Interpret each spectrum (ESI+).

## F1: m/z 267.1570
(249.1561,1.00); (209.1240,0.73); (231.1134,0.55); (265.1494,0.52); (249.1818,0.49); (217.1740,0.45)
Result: Best ion formula, uncertain: C15H23O4+. A better scan would help confirm this. RT 578 s.

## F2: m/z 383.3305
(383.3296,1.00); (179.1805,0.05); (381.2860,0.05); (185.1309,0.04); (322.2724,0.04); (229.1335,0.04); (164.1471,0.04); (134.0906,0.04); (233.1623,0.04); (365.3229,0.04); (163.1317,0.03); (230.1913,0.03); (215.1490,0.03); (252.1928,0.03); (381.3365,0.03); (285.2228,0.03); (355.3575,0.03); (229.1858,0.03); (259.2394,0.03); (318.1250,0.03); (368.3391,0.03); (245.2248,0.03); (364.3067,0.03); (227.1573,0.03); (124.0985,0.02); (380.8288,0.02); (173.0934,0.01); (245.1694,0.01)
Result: Best ion formula, uncertain: C27H43O+. RT 555 s.

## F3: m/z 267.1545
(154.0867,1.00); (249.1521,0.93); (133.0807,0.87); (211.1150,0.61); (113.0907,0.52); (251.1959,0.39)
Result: Best ion formula, uncertain: C13H24NaO4+. A better scan would help confirm this. RT 545 s.

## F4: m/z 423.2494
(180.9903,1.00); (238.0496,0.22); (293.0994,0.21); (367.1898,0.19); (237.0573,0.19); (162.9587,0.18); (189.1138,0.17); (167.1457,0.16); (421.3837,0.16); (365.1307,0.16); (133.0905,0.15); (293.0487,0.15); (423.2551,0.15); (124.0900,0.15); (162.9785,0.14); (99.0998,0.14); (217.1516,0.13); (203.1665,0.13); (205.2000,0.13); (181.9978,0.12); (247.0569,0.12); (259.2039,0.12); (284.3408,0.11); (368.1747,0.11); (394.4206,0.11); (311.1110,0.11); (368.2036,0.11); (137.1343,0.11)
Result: Best ion formula, uncertain: C20H40O7P+. Some main peaks are unassigned, so the spectrum may be mixed. RT 557 s.

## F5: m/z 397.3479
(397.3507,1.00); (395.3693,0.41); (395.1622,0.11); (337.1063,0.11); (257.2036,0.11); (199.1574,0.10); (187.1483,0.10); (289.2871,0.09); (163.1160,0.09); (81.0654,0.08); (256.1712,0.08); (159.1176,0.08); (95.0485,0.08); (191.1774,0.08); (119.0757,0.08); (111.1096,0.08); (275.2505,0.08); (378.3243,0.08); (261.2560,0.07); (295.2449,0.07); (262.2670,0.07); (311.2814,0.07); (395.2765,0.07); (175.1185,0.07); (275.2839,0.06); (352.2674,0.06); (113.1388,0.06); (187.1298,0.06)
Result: Best ion formula, uncertain: C28H45O+. A better scan would help confirm this. RT 563 s.

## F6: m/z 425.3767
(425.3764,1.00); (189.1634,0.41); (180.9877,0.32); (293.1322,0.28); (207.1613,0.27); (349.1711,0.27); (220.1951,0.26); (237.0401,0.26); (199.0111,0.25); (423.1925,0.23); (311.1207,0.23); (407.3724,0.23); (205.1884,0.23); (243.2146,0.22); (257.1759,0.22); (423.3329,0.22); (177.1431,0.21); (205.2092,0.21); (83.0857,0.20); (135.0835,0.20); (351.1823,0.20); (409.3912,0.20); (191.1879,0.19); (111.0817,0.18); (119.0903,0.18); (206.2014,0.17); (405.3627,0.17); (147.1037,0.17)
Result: Best ion formula, uncertain: C30H49O+. Some main peaks are unassigned, so the spectrum may be mixed. RT 556 s.

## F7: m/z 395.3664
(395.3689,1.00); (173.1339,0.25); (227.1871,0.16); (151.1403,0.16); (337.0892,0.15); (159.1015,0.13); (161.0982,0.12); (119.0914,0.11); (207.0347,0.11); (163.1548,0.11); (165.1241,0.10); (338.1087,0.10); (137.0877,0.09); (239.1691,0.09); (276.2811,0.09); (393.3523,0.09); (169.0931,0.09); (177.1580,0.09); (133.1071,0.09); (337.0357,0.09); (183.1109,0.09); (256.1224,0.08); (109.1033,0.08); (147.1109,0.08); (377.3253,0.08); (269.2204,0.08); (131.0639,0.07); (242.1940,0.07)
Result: Best ion formula, uncertain: C29H47+. A better scan would help confirm this. RT 565 s.

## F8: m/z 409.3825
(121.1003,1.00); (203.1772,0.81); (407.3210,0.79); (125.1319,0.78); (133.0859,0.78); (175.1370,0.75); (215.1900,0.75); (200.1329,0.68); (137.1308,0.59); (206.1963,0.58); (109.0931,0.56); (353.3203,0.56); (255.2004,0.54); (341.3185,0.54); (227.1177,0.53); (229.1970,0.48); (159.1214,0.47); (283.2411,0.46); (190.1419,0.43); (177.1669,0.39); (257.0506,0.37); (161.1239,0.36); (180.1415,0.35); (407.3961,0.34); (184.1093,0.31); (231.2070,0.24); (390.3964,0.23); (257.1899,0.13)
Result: Best ion formula, uncertain: C30H49+. Some main peaks are unassigned, so the spectrum may be mixed. RT 551 s.

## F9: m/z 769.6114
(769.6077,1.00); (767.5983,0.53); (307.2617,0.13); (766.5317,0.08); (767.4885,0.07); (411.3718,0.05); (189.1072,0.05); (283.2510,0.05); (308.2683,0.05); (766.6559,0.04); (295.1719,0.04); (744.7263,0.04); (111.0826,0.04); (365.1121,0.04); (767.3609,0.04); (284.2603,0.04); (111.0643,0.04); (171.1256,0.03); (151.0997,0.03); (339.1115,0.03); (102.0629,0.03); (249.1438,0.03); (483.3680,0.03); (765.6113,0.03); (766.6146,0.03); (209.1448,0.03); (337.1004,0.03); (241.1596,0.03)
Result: Best ion formula, uncertain: C43H86NaO9+. Another ion of the same compound would help confirm this. RT 553 s.

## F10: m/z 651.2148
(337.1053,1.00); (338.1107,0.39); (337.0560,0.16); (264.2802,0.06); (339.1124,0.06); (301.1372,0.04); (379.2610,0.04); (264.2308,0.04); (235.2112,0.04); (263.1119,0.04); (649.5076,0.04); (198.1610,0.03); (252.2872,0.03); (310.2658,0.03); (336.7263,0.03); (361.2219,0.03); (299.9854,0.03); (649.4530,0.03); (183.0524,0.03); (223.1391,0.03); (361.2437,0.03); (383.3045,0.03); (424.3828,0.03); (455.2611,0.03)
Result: Composition C36H36NaO10+; not identified further. A better scan would help confirm this. RT 553 s.

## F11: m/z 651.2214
(337.1078,1.00); (338.1117,0.19); (379.2505,0.10); (649.5081,0.10); (361.2450,0.09); (282.2808,0.08); (110.1041,0.05); (379.1799,0.05); (632.6176,0.04); (241.0620,0.04) [C16H10NaO+]; (340.1213,0.04); (222.1155,0.04); (391.2784,0.04); (649.5554,0.04); (365.1316,0.04); (93.0737,0.04); (368.3358,0.04); (263.2245,0.03); (411.3505,0.03); (649.3890,0.03); (233.0823,0.03); (217.2024,0.03); (649.4419,0.03); (133.0950,0.03); (405.3606,0.03); (337.0163,0.03)
Result: Composition C36H36NaO10+; not identified further. A better scan would help confirm this. RT 546 s.

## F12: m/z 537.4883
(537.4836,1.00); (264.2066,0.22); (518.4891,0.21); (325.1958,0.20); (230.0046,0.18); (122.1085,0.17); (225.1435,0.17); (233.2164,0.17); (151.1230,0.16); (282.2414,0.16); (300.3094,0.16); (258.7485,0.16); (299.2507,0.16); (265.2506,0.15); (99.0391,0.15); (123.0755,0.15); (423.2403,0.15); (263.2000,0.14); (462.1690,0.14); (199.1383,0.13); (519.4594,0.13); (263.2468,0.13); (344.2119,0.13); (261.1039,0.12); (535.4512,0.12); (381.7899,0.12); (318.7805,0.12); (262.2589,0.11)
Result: Best ion formula, uncertain: C34H65O4+. Another ion of the same compound would help confirm this. Some main peaks are unassigned, so the spectrum may be mixed. RT 567 s.

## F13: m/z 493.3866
(493.3857,1.00) [precursor]; (381.2629,0.35) [C20H38NaO5+]; (269.1340,0.09); (269.1064,0.08); (382.2709,0.07); (227.1293,0.07) [C12H19O4+]; (275.1554,0.05); (469.9775,0.05); (358.2305,0.04); (251.1123,0.04); (477.2995,0.04); (236.2189,0.04); (95.0823,0.03); (491.4281,0.03); (206.7684,0.03); (228.7869,0.03); (177.1268,0.03); (455.3810,0.03); (156.0063,0.03); (491.3265,0.03); (338.0587,0.02); (475.3890,0.02); (341.8242,0.02); (256.2361,0.02); (301.2629,0.02); (473.3365,0.02); (489.8222,0.02); (490.9529,0.01)
Result: Ion C28H54NaO5+, likely [M+Na]+ of C28H54O5; structure open. A better scan would help confirm this. RT 567 s.
Ranked candidates for C28H54O5 [M+Na]+: 15% 2-ethylhexyl 6-[6-(2-ethylhexoxy)-6-oxohexoxy]hexanoate, CCCCC(CC)COC(=O)CCCCCOCCCCCC(=O)OCC(CC)CCCC | 85% none of these

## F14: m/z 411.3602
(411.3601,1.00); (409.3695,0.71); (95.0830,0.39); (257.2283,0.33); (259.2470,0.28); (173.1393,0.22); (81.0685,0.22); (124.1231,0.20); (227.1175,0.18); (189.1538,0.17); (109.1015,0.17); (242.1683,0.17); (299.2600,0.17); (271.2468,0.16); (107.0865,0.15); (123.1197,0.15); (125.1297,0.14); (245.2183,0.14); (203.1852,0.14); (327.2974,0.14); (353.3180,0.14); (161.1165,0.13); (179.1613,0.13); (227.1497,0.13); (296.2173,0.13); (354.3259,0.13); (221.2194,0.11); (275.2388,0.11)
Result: Best ion formula, uncertain: C29H47O+. A better scan would help confirm this. Some main peaks are unassigned, so the spectrum may be mixed. RT 549 s.

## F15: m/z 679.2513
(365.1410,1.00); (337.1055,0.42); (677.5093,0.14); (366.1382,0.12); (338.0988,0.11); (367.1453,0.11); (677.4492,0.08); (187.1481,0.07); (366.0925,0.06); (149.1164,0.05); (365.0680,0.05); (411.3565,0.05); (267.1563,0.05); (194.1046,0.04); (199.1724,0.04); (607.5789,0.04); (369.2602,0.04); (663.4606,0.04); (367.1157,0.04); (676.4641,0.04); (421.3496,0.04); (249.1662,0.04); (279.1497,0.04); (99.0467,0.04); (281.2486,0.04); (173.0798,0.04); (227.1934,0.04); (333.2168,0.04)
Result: Low-mass fragments fit 149.1164 C7H17O3+. Formula candidates: C40H39O10+ (score 0.30, explains 69%). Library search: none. RT 542 s.

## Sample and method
Organism or sample type: Homo sapiens
Mass spectrometer: maXis
This injection: treatment: decomposition of donor body outdoors; extract: 80% methanol; method: reverse phase C18, positive ESI, maXis II; clinical group: deceased; material: skin swab
Title: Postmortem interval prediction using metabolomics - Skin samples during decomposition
